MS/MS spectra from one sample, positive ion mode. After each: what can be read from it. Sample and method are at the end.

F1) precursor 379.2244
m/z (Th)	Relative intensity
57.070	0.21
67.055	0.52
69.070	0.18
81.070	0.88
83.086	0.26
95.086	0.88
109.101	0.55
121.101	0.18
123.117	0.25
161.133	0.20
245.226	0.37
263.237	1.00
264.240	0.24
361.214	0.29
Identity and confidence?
Ion C18H36O6P+, likely [M+H]+ of C18H35O6P; structure open. Another ion of the same compound would help confirm this. Eluted at 4.6 min.
Peaks:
57.070 C4H9+
67.055 C5H7+
69.070 C5H9+
81.070 C6H9+
83.086 C6H11+
95.086 C7H11+
109.101 C8H13+
123.117 C9H15+
161.133 C12H17+
361.214 C18H34O5P+ (H2O lost)

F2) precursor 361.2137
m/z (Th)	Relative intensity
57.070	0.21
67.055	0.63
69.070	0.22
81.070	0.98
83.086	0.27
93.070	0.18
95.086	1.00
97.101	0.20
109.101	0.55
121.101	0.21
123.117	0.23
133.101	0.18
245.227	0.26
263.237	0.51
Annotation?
Precursor loses H3PO4 to 263.237. By mass alone: 133.101 C10H13+, 123.117 C9H15+, 109.101 C8H13+, 97.101 C7H13+, 95.086 C7H11+, 93.070 C7H9+, 83.086 C6H11+, 81.070 C6H9+, 69.070 C5H9+, 67.055 C5H7+, 57.070 C4H9+. Candidate ion formulas, none certain: C18H34O5P+, score 0.14. Eluted at 4.6 min.

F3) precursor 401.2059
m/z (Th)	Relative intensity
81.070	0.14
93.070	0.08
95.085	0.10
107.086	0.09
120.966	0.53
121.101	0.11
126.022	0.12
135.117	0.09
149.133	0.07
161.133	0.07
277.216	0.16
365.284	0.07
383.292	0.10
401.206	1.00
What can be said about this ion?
Ion C18H35NaO6P+, likely [M+Na]+ of C18H35O6P; structure open. Eluted at 4.6 min.
Peaks:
81.070 C6H9+
93.070 C7H9+
95.085 C7H11+
107.086 C8H11+
135.117 C10H15+
149.133 C11H17+
161.133 C12H17+
401.206 C18H35NaO6P+ precursor
Structure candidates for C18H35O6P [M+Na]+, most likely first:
12-phosphonooxy-(9E)-octadecenoate, CCCCCCC(CC=CCCCCCCCC(=O)O)OP(=O)(O)O (20%)
O=C(O)CCCCCCCC=CCCCCCCCCOP(=O)(O)O (in silico) (5%)
phosphono (Z,12R)-12-hydroxyoctadec-9-enoate, CCCCCCC(O)CC=CCCCCCCCC(=O)OP(=O)(O)O (4%)
none of these (71%)

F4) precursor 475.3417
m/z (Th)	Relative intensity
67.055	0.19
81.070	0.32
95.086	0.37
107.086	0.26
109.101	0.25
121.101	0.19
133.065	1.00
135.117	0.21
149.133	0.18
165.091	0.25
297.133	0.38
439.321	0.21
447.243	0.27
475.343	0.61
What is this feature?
Ion formula probably C29H47O5+. Another ion of the same compound would help confirm this. Eluted at 4.6 min.
Peaks:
67.055 C5H7+
81.070 C6H9+
95.086 C7H11+
107.086 C8H11+
109.101 C8H13+
133.065 C9H9O+
135.117 C10H15+
149.133 C11H17+
165.091 C10H13O2+
439.321 C29H43O3+ (2 H2O lost)
475.343 C29H47O5+ precursor

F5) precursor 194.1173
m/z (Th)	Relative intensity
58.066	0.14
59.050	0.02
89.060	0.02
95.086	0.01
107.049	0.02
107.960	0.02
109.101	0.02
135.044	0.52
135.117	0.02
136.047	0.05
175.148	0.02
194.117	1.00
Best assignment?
[M]+ of C11H16NO2; a weak lead is (4-carboxyphenyl)methyl-trimethylazanium, C[N+](C)(C)Cc1ccc(C(=O)O)cc1 or something close to it. Eluted at 4.6 min.
Peaks:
58.066 C3H8N+
135.044 C8H7O2+ (C3H9N lost)
194.117 C11H16NO2+ precursor
Structure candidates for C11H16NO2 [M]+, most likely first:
(4-carboxyphenyl)methyl-trimethylazanium, C[N+](C)(C)Cc1ccc(C(=O)O)cc1 (28%)
(3-carboxyphenyl)methyl-trimethylazanium, C[N+](C)(C)Cc1cccc(C(=O)O)c1 (6%)
none of these (66%)

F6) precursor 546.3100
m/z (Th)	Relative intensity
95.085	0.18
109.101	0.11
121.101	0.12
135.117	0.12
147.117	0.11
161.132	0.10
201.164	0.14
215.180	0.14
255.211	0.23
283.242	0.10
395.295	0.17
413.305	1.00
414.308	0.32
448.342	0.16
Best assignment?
By mass alone: 161.132 C12H17+, 147.117 C11H15+, 135.117 C10H15+, 109.101 C8H13+, 95.085 C7H11+. Eluted at 4.6 min.

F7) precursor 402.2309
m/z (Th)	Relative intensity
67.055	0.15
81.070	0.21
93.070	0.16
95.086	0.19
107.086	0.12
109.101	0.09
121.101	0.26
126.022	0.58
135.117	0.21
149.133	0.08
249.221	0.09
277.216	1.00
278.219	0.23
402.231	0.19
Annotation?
A weak lead: FA 18:3;O amide of taurine, C20H35NO5S, [M+H]+. Eluted at 4.7 min.
Peaks:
67.055 C5H7+
81.070 C6H9+
93.070 C7H9+
95.086 C7H11+
107.086 C8H11+
109.101 C8H13+
126.022 C2H8NO3S+
135.117 C10H15+
149.133 C11H17+
249.221 C17H29O+
277.216 C18H29O2+
402.231 C20H36NO5S+ precursor

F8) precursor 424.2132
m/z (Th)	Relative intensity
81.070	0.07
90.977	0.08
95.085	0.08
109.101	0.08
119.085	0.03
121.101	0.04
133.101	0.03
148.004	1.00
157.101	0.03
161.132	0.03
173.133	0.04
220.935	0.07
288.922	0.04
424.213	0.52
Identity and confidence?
Ion C20H35NNaO5S+, likely [M+Na]+ of C20H35NO5S; structure open. Eluted at 4.7 min.
Peaks:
81.070 C6H9+
95.085 C7H11+
109.101 C8H13+
424.213 C20H35NNaO5S+ precursor

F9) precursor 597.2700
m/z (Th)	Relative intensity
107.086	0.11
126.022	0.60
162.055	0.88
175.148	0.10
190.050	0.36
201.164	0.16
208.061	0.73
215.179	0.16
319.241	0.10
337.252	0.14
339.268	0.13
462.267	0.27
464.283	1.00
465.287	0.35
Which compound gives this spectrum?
By mass alone: 107.086 C8H11+. Eluted at 4.7 min.

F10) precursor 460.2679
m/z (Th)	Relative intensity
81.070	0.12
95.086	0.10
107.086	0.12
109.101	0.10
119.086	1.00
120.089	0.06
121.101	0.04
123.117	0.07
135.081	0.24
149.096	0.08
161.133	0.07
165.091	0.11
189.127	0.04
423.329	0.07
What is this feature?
By mass alone: 161.133 C12H17+, 123.117 C9H15+, 119.086 C9H11+, 109.101 C8H13+, 107.086 C8H11+, 95.086 C7H11+, 81.070 C6H9+. Candidate ion formulas, none certain: C26H38NO6+, score 0.33. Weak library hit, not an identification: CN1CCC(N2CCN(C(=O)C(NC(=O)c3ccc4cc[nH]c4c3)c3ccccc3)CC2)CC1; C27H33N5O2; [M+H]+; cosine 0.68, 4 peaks. Eluted at 4.7 min.

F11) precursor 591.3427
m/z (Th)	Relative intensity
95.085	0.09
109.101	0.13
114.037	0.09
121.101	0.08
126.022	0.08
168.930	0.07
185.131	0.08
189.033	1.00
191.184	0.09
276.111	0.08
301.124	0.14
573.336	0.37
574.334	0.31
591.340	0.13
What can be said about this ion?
By mass alone: 109.101 C8H13+, 95.085 C7H11+. Eluted at 4.7 min.

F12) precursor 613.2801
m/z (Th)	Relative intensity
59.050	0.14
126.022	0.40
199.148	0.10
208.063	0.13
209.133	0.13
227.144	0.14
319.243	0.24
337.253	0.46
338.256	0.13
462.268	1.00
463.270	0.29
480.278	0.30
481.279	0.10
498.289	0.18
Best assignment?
[M+NH4]+ of C26H45NO10S2; a weak lead is 3-Sulfocholyltaurine, CC(CCC(=O)NCCS(=O)(=O)O)C1CCC2C3C(O)CC4CC(OS(=O)(=O)O)CCC4(C)C3CC(O)C12C or something close to it. Class: Steroids and steroid derivatives. Eluted at 4.7 min.
Peaks:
59.050 C3H7O+
126.022 C2H8NO3S+
199.148 C15H19+
208.063 C7H14NO4S+
227.144 C16H19O+
462.268 C22H40NO9+
Structure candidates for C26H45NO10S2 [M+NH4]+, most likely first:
3-Sulfocholyltaurine, CC(CCC(=O)NCCS(=O)(=O)O)C1CCC2C3C(O)CC4CC(OS(=O)(=O)O)CCC4(C)C3CC(O)C12C (28%)
CC(CCC(=O)NCCS(=O)(=O)O)C1CCC2C3C(OS(=O)(=O)O)CC4CC(O)CCC4(C)C3CC(O)C12C (14%)
CC(CCC(=O)NCCS(=O)(=O)O)C1CCC2C3C(O)CC4CC(O)CCC4(C)C3CC(OS(=O)(=O)O)C12C (in silico) (3%)
none of these (55%)

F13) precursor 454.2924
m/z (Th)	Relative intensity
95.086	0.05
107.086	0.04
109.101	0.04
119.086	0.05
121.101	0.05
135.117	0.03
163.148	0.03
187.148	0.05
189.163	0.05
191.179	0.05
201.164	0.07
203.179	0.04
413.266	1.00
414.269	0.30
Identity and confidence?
By mass alone: 119.086 C9H11+, 95.086 C7H11+. Eluted at 4.8 min.

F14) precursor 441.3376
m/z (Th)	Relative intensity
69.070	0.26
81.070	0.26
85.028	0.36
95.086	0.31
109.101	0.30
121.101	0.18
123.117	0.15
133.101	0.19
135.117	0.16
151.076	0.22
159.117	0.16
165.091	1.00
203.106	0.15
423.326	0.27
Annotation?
Ion formula probably C29H45O3+. This scan alone may not settle the call. Eluted at 4.8 min.
Peaks:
69.070 C5H9+
81.070 C6H9+
85.028 C4H5O2+
95.086 C7H11+
109.101 C8H13+
123.117 C9H15+
133.101 C10H13+
135.117 C10H15+
151.076 C9H11O2+
159.117 C12H15+
165.091 C10H13O2+
203.106 C13H15O2+
423.326 C29H43O2+ (H2O lost)

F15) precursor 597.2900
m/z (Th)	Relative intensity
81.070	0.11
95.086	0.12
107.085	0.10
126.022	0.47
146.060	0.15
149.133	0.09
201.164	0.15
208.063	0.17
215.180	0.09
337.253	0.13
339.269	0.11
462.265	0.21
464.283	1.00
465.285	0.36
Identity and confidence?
Ion formula probably C28H46NaO12+. This spectrum alone may not be enough to confirm it. Eluted at 4.8 min.

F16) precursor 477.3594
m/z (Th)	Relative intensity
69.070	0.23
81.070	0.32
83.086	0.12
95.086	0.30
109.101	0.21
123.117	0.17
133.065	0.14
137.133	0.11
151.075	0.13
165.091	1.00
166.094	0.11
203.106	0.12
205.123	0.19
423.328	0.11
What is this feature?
Ion C29H49O5+, likely [M+H]+ of C29H48O5; structure open. Class: Prenol lipids. Eluted at 4.8 min.
Peaks:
69.070 C5H9+
81.070 C6H9+
83.086 C6H11+
95.086 C7H11+
109.101 C8H13+
123.117 C9H15+
133.065 C9H9O+
137.133 C10H17+
151.075 C9H11O2+
165.091 C10H13O2+
203.106 C13H15O2+
205.123 C13H17O2+
423.328 C29H43O2+ (3 H2O lost)
Structure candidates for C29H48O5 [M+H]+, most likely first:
CC1=C(C)C(=O)C(CCC(C)(O)CCCC(C)CCCC(C)CCCC(C)C(=O)O)=C(C)C1=O (20%)
none of these (80%)

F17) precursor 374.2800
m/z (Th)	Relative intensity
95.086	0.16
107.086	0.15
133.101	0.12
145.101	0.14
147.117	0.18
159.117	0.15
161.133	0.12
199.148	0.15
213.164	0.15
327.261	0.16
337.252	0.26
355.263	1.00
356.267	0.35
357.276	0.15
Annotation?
By mass alone: 161.133 C12H17+, 159.117 C12H15+, 147.117 C11H15+, 145.101 C11H13+, 133.101 C10H13+, 107.086 C8H11+, 95.086 C7H11+. Eluted at 4.8 min.

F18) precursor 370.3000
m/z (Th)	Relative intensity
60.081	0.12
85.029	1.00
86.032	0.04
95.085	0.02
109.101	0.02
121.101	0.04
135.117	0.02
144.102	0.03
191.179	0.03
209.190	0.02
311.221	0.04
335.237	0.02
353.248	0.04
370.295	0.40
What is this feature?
By mass alone: 85.029 C4H5O2+, 60.081 C3H10N+. Eluted at 4.9 min.

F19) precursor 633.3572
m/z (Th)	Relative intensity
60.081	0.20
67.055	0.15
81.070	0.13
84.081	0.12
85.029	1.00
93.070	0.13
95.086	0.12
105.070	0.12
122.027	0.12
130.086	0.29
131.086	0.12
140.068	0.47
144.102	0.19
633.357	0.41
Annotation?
By mass alone: 131.086 C10H11+, 105.070 C8H9+, 95.086 C7H11+, 93.070 C7H9+, 85.029 C4H5O2+, 84.081 C5H10N+, 81.070 C6H9+, 67.055 C5H7+, 60.081 C3H10N+. Eluted at 4.9 min.

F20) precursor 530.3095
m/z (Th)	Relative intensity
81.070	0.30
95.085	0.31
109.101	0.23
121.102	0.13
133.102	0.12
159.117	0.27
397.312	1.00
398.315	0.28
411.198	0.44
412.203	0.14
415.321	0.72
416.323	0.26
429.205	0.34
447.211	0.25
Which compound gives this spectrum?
By mass alone: 159.117 C12H15+, 133.102 C10H13+, 109.101 C8H13+, 95.085 C7H11+, 81.070 C6H9+. Eluted at 4.9 min.

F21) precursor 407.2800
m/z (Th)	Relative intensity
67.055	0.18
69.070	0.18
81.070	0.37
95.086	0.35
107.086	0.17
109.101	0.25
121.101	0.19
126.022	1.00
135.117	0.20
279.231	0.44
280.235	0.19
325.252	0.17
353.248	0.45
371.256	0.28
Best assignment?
Ion C24H39O5+, likely [M+H]+ of C24H38O5; structure open. Class: Steroids and steroid derivatives. Eluted at 4.9 min.
Peaks:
67.055 C5H7+
69.070 C5H9+
81.070 C6H9+
95.086 C7H11+
107.086 C8H11+
109.101 C8H13+
135.117 C10H15+
279.231 C18H31O2+
325.252 C23H33O+ (CH6O4 lost)
353.248 C24H33O2+ (3 H2O lost)
371.256 C24H35O3+ (2 H2O lost)

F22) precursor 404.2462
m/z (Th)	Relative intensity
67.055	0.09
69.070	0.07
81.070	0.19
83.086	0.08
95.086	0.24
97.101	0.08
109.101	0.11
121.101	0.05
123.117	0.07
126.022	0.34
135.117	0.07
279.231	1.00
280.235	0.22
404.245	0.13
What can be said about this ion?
Ion formula probably C20H38NO5S+. Eluted at 4.9 min.
Peaks:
67.055 C5H7+
69.070 C5H9+
81.070 C6H9+
83.086 C6H11+
95.086 C7H11+
97.101 C7H13+
109.101 C8H13+
123.117 C9H15+
126.022 C2H8NO3S+
135.117 C10H15+
279.231 C18H31O2+
404.245 C20H38NO5S+ precursor

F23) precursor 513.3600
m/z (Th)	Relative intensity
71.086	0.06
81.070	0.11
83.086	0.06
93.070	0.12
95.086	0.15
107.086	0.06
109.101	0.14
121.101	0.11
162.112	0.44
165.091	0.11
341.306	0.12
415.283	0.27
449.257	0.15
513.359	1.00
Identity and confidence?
By mass alone: 109.101 C8H13+, 107.086 C8H11+, 95.086 C7H11+, 93.070 C7H9+, 83.086 C6H11+, 81.070 C6H9+, 71.086 C5H11+. Eluted at 5.0 min.

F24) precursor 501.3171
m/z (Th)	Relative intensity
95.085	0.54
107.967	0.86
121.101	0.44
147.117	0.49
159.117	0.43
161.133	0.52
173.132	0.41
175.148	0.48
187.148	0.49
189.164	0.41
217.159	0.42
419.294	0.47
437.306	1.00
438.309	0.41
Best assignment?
Ion C30H45O6+, likely [M+H]+ of C30H44O6; structure open. Eluted at 5.0 min.
Peaks:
95.085 C7H11+
147.117 C11H15+
159.117 C12H15+
161.133 C12H17+
173.132 C13H17+
175.148 C13H19+
187.148 C14H19+
189.164 C14H21+
217.159 C15H21O+
419.294 C29H39O2+ (CH6O4 lost)
437.306 C29H41O3+ (CH2O2 + H2O lost)

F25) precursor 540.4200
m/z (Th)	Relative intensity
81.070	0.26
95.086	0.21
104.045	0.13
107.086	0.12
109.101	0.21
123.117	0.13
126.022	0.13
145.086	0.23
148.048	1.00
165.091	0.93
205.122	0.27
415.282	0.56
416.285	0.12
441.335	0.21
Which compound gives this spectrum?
By mass alone: 123.117 C9H15+, 109.101 C8H13+, 107.086 C8H11+, 95.086 C7H11+, 81.070 C6H9+. Eluted at 5.0 min.

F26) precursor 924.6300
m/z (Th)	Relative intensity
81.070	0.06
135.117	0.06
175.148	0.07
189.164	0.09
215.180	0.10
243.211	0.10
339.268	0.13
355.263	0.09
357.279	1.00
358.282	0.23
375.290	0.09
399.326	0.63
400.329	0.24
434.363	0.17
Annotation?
By mass alone: 135.117 C10H15+, 81.070 C6H9+. Eluted at 5.0 min.

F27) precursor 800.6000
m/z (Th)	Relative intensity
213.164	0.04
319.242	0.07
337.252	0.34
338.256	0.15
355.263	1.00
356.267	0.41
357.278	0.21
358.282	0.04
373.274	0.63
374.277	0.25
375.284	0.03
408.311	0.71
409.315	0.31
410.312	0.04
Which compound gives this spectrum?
Ion formula probably C48H82NO8+. Another ion of the same compound would help confirm this. Eluted at 5.0 min.
Peaks:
319.242 C24H31+
337.252 C24H33O+
355.263 C24H35O2+
357.278 C24H37O2+
373.274 C24H37O3+
408.311 C24H42NO4+

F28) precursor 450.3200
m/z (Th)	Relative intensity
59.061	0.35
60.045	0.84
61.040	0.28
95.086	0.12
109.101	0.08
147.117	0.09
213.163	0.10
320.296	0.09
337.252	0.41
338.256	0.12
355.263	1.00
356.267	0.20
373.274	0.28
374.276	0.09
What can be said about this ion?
Ion formula probably C26H44NO5+. Class: Steroids and steroid derivatives. Eluted at 5.0 min.
Peaks:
95.086 C7H11+
109.101 C8H13+
147.117 C11H15+
213.163 C16H21+
320.296 C21H38NO+
337.252 C24H33O+
355.263 C24H35O2+ (C2H9NO3 lost)
373.274 C24H37O3+ (C2H7NO2 lost)

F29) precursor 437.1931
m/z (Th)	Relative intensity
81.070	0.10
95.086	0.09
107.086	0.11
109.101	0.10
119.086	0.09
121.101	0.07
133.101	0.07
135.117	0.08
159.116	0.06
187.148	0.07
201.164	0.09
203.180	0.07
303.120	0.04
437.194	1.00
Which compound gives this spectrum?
Ion formula probably C24H30NaO6+. Eluted at 5.0 min.
Peaks:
81.070 C6H9+
95.086 C7H11+
107.086 C8H11+
109.101 C8H13+
119.086 C9H11+
133.101 C10H13+
135.117 C10H15+
159.116 C12H15+
187.148 C14H19+
201.164 C15H21+
203.180 C15H23+
303.120 C15H20NaO5+
437.194 C24H30NaO6+ precursor

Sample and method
Sample origin: Mus musculus
Instrument: Q Exactive
Study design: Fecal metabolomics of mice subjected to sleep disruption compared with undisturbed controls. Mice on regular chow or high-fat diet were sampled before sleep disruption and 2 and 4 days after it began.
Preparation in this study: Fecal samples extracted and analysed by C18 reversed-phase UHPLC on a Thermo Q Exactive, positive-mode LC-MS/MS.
This injection: method: C18 RP UHPLC, Q Exactive, positive mode; latitude and longitude as deposited: 42.06 N, 87.67 W; material: feces; time: day 4 of sleep disruption; treatment: control (no sleep disruption); strain: C57BL/6N; medium: high-fat diet
Title: ONR MouseStudy
Keywords: Sleep Disruption
